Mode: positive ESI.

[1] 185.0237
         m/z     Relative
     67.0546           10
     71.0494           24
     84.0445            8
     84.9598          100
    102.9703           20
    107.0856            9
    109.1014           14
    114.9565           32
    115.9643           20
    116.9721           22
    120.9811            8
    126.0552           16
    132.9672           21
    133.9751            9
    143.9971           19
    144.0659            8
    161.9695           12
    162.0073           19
Likely inorganic or metal-containing ion. This scan alone may not settle the call. RT = 3.8 min

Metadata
Organism: Mus musculus
Acquired on: Q Exactive
This injection: material: blood plasma; time: 10 weeks
Project: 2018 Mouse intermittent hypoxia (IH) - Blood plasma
